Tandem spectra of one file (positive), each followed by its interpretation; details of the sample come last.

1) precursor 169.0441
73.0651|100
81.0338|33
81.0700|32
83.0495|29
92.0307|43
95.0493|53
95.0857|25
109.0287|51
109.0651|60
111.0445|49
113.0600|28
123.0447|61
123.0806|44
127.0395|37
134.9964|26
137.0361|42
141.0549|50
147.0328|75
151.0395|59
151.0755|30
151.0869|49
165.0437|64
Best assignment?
Small ions: 109.0651 C7H9O+, 95.0493 C6H7O+, 83.0495 C5H7O+, 81.0700 C6H9+, 81.0338 C5H5O+. No confident formula. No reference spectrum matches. Observed at 132 s.

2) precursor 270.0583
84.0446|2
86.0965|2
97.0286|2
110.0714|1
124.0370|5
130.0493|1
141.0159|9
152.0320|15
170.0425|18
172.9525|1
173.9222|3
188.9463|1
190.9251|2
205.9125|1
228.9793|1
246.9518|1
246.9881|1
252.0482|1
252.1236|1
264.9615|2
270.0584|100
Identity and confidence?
[M+Na]+ of C9H13NO7; best candidate, uncertain: N(2)-Succinylglutamate, O=C(O)CCC(=O)NC(CCC(=O)O)C(=O)O. Likely class: Carboxylic acids and derivatives. (p = 0.65). Observed at 269 s.
Structure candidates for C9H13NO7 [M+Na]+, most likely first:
  65% N(2)-Succinylglutamate, O=C(O)CCC(=O)NC(CCC(=O)O)C(=O)O
  35% other
Fragment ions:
  270.0584 = precursor
  252.0482 = C9H11NNaO6+ (loss of H2O)
  170.0425 = C5H9NNaO4+
  152.0320 = C5H7NNaO3+
  141.0159 = C4H6NaO4+
  124.0370 = C4H7NNaO2+
  97.0286 = C5H5O2+
  86.0965 = C5H12N+
  84.0446 = C4H6NO+

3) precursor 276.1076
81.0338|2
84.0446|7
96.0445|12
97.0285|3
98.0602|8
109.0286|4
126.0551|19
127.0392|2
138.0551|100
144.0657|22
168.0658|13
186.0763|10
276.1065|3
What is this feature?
[M+H-H2O]+ of C11H19NO8; probably N-Acetylmuramic Acid, CC(=O)NC1C(O)OC(CO)C(O)C1OC(C)C(=O)O or a near isomer. Likely class: Organooxygen compounds. (p = 0.82). Observed at 341 s.
Structure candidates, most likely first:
  39% N-Acetylmuramic Acid, CC(=O)NC1C(O)OC(CO)C(O)C1OC(C)C(=O)O as [M+H-H2O]+
  13% CC(O)=NC1C2OCC(O2)C(O)C1OC(C)C(=O)O as [M+H]+
  48% other
Fragment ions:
  276.1065 = precursor
  186.0763 = C8H12NO4+ (loss of C3H6O3)
  168.0658 = C8H10NO3+
  144.0657 = C6H10NO3+
  138.0551 = C7H8NO2+
  126.0551 = C6H8NO2+
  98.0602 = C5H8NO+
  96.0445 = C5H6NO+
  84.0446 = C4H6NO+

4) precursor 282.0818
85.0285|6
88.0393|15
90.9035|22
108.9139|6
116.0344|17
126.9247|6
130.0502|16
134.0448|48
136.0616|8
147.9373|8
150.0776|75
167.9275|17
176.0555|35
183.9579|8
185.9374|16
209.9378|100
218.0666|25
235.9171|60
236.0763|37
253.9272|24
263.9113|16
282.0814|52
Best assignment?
Ion formula C9H16NO9+; adduct and structure open. This scan alone may not settle the call. Some main peaks are unassigned, so the spectrum may be mixed. Observed at 349 s.

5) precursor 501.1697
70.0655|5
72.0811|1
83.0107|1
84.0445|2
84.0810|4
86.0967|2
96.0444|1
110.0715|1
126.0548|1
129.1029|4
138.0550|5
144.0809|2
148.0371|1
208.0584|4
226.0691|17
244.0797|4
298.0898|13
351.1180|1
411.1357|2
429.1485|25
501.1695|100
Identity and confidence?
[M+Na]+ of C19H30N2O12, probably (NAG)(anNAM)-None, CC(=O)NC1C(OC2C3COC(O3)C(NC(C)=O)C2OC(C)C(=O)O)OC(CO)C(O)C1O. (p = 0.75). Observed at 436 s.
Structure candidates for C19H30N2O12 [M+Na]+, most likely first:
  75% (NAG)(anNAM)-None, CC(=O)NC1C(OC2C3COC(O3)C(NC(C)=O)C2OC(C)C(=O)O)OC(CO)C(O)C1O
  25% other
Fragment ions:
  501.1695 = precursor
  429.1485 = C16H26N2NaO10+ (loss of C3H4O2)
  298.0898 = C11H17NNaO7+
  244.0797 = C8H15NNaO6+
  226.0691 = C8H13NNaO5+
  208.0584 = C8H11NNaO4+
  144.0809 = C10H10N+
  138.0550 = C7H8NO2+
  129.1029 = C6H13N2O+
  86.0967 = C5H12N+
  84.0810 = C5H10N+
  84.0445 = C4H6NO+
  70.0655 = C4H8N+

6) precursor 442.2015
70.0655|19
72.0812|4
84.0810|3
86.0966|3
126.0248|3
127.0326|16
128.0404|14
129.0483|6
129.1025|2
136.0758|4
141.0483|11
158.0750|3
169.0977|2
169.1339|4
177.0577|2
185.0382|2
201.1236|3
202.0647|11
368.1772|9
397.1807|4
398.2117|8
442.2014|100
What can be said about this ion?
Mass differences fit CO2 to 398.2117, CH3NO to 397.1807. Small ions: 169.1339 C9H17N2O+, 136.0758 C8H10NO+, 129.1025 C6H13N2O+, 86.0966 C5H12N+, 84.0810 C5H10N+, 72.0812 C4H10N+, 70.0655 C4H8N+. Often a marker: 136.0758 (tyrosine immonium), 86.0966 (leucine or isoleucine immonium), 70.0655 (proline immonium); isomers are possible. Tentative formulas, best first: C20H32N3O6S+ (100% of fragment height). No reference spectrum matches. Observed at 461 s.

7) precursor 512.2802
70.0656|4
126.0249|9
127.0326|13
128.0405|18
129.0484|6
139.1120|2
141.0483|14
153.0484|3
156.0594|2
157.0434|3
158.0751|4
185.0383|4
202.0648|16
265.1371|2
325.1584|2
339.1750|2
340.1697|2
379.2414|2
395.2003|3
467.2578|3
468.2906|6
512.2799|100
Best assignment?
Mass differences fit CO2 to 468.2906, CH3NO to 467.2578. Small ions: 139.1120 C9H15O+, 70.0656 C4H8N+. Often a marker: 70.0656 (proline immonium); isomers are possible. Tentative formulas, best first: C25H42N3O6S+ (100% of fragment height). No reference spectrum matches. Observed at 510 s.

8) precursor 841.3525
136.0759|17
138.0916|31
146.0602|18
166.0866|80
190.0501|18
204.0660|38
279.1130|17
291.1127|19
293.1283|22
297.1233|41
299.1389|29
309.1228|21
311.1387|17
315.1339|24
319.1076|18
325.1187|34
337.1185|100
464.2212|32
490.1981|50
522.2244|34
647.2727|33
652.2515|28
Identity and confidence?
Tentatively COC(=O)C1C(=O)c2c([nH]c(Cc3[nH]c(C=O)c(C)c3CCOC3OC(CO)C(O)C(O)C3O)c2C)C1c1[nH]c(CC2NC(=O)C(C(O)CO)=C2C)c(C)c1CCC(=O)O or a related isomer (C41H52N4O15, [M+H]+). Likely class: Tetrapyrroles and derivatives. (p = 0.55). Observed at 516 s.
Structure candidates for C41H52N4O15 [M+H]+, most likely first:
  55% COC(=O)C1C(=O)c2c([nH]c(Cc3[nH]c(C=O)c(C)c3CCOC3OC(CO)C(O)C(O)C3O)c2C)C1c1[nH]c(CC2NC(=O)C(C(O)CO)=C2C)c(C)c1CCC(=O)O
  3% COC(=O)C1C(=O)c2c([nH]c(Cc3[nH]c(C=O)c(C)c3CCO)c2C)C1c1[nH]c(CC2NC(=O)C(C(O)CO)=C2C)c(C)c1CCC(=O)OC1OC(CO)C(O)C(O)C1O (in silico)
  42% other
Fragment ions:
  652.2515 = C33H38N3O11+
  522.2244 = C28H32N3O7+
  490.1981 = C27H28N3O6+
  337.1185 = C19H17N2O4+
  325.1187 = C18H17N2O4+
  319.1076 = C19H15N2O3+
  315.1339 = C17H19N2O4+
  311.1387 = C18H19N2O3+
  309.1228 = C18H17N2O3+
  299.1389 = C17H19N2O3+
  297.1233 = C17H17N2O3+
  293.1283 = C18H17N2O2+
  291.1127 = C18H15N2O2+
  279.1130 = C17H15N2O2+
  204.0660 = C11H10NO3+
  190.0501 = C10H8NO3+
  166.0866 = C9H12NO2+
  146.0602 = C9H8NO+
  138.0916 = C8H12NO+
  136.0759 = C8H10NO+

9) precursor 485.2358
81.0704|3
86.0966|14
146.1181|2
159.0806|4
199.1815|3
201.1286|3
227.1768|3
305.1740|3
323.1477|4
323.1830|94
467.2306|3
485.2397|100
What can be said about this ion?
Mass differences fit C6H10O5 to 323.1830. Small ions: 86.0966 C5H12N+. No confident formula. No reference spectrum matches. Observed at 535 s.

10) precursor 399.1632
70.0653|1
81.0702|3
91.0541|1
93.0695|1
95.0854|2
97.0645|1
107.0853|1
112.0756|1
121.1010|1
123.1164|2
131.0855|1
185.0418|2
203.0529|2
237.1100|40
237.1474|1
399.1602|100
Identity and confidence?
Mass differences fit C6H10O5 to 237.1100. Small ions: 81.0702 C6H9+. Tentative formulas, best first: C17H28NaO9+ (92% of fragment height). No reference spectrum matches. Observed at 535 s.

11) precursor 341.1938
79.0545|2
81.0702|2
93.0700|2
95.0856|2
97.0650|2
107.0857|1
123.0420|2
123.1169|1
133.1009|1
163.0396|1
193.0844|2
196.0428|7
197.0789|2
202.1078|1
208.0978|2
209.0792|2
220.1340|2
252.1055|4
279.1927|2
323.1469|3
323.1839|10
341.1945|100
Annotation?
Tentative composition C16H30NaO6+. (p = 0.76). Observed at 560 s.
Fragment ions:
  341.1945 = precursor
  323.1839 = C16H28NaO5+ (loss of H2O)
  279.1927 = C15H28NaO3+ (loss of CH2O3)
  209.0792 = C9H14NaO4+
  197.0789 = C8H14NaO4+
  193.0844 = C9H14NaO3+
  133.1009 = C10H13+
  123.1169 = C9H15+
  123.0420 = C5H8NaO2+
  107.0857 = C8H11+
  97.0650 = C6H9O+
  95.0856 = C7H11+
  93.0700 = C7H9+
  81.0702 = C6H9+
  79.0545 = C6H7+

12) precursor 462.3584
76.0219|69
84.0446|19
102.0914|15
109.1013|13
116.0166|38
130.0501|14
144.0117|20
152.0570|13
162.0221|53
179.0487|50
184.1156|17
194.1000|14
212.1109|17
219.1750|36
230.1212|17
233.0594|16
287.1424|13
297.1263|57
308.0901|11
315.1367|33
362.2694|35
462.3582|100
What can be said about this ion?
Ion formula C28H48NO4+; adduct and structure open. This scan alone may not settle the call. Some main peaks are unassigned, so the spectrum may be mixed. Observed at 569 s.

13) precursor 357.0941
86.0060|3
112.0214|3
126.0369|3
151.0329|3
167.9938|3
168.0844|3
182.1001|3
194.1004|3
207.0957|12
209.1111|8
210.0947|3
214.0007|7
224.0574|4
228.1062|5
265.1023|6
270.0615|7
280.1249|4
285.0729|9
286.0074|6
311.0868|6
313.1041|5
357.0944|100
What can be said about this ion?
Mass differences fit CO2 to 313.1041. Tentative formulas, best first: C15H21N2O4S2+ (88% of fragment height). Top candidate: [M+H]+ of C15H20N2O4S2. If C15H21N2O4S2+: assigned ions: 313.1041 C14H21N2O2S2+, 285.0729 C12H17N2O2S2+, 270.0615 C12H16NO2S2+, 265.1023 C13H17N2O2S+, 228.1062 C11H18NO2S+, 224.0574 C11H14NS2+, 210.0947 C11H16NOS+, 209.1111 C11H17N2S+, 207.0957 C11H15N2S+, 194.1004 C11H16NS+, 182.1001 C10H16NS+, 168.0844 C9H14NS+, 167.9938 C7H6NS2+, 151.0329 C7H7N2S+, 126.0369 C6H8NS+, 112.0214 C5H6NS+, 86.0060 C3H4NS+. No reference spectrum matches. Observed at 935 s.

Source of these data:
Species: Solanum lycopersicum
Instrument: Q Exactive
Material: Placenta
Extract: methanol-water (1:1)
Method: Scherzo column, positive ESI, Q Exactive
Data set: Tomato Endophyte Positive Mode
